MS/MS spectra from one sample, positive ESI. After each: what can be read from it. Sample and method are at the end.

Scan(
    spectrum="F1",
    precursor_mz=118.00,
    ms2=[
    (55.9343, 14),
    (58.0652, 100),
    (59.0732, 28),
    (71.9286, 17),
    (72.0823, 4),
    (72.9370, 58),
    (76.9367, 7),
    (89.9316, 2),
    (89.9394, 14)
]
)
Likely inorganic or metal-containing ion. RT 307 s.

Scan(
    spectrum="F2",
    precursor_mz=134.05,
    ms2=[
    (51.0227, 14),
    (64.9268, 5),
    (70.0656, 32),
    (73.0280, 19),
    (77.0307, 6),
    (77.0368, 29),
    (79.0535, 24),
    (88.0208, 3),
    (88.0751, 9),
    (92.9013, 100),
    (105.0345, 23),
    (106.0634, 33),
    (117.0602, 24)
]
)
Likely inorganic or metal-containing ion. A better scan would help confirm this. RT 309 s.

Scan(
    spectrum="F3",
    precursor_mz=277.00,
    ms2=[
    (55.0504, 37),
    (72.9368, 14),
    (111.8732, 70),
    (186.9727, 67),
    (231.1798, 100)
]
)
Likely inorganic or metal-containing ion. A better scan would help confirm this. The spectrum may be mixed. RT 307 s.

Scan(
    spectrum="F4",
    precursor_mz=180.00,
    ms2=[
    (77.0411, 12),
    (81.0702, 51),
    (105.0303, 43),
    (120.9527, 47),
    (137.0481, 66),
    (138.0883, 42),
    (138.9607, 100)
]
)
Likely inorganic or metal-containing ion. A better scan would help confirm this. RT 308 s.

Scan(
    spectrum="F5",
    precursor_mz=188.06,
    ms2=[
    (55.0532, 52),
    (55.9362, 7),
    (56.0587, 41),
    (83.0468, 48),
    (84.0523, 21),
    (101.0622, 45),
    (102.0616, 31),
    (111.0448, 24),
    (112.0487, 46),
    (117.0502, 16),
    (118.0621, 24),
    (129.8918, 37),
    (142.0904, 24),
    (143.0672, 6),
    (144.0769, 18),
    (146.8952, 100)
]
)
Likely inorganic or metal-containing ion. A better scan would help confirm this. RT 309 s.

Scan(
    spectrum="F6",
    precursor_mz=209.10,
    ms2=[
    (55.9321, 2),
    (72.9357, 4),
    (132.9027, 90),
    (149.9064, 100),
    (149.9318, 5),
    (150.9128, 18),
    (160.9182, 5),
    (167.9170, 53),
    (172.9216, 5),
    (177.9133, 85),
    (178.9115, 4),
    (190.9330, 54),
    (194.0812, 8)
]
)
Likely inorganic or metal-containing ion. RT 308 s.

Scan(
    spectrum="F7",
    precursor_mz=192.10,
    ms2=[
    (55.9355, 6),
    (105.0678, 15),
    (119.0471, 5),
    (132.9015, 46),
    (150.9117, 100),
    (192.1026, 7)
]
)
Likely inorganic or metal-containing ion. A better scan would help confirm this. RT 309 s.

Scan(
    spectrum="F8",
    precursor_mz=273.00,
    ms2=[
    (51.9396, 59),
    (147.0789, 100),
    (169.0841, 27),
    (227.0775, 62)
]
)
Likely inorganic or metal-containing ion. A better scan would help confirm this. RT 308 s.

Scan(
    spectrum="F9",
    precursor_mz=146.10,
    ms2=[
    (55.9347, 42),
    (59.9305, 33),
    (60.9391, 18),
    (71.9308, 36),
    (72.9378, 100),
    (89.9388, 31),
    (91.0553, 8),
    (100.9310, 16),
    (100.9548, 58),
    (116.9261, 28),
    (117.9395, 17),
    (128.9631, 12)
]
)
Likely inorganic or metal-containing ion. RT 307 s.

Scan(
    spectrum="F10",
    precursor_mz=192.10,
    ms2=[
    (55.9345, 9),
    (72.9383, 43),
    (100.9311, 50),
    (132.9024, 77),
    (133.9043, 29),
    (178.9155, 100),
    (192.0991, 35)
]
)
Likely inorganic or metal-containing ion. A better scan would help confirm this. RT 307 s.

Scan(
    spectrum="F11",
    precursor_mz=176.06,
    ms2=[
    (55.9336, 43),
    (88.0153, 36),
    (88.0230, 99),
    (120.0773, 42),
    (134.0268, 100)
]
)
Likely inorganic or metal-containing ion. A better scan would help confirm this. RT 309 s.

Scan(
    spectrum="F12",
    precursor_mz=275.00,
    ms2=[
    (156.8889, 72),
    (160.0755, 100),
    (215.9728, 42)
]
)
Likely inorganic or metal-containing ion. A better scan would help confirm this. RT 308 s.

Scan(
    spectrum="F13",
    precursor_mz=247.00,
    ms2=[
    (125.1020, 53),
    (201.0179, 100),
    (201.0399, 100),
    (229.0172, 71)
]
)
Likely inorganic or metal-containing ion. A better scan would help confirm this. RT 308 s.

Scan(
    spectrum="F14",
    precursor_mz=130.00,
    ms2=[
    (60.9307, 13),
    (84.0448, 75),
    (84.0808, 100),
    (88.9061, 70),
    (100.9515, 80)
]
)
Likely inorganic or metal-containing ion. A better scan would help confirm this. RT 307 s.

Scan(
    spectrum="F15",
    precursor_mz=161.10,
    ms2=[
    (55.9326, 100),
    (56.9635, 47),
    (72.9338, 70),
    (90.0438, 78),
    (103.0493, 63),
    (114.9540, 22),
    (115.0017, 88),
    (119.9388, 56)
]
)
Likely inorganic or metal-containing ion. A better scan would help confirm this. The spectrum may be mixed. RT 307 s.

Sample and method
Sample origin: Mus musculus
Instrument: ABI Sciex 5600 TripleTOF
Preparation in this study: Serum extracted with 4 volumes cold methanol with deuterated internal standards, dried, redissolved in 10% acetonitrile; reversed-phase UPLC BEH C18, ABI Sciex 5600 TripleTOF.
Genotype: wild type
Material: serum
Treatment: none (chow diet)
Sample: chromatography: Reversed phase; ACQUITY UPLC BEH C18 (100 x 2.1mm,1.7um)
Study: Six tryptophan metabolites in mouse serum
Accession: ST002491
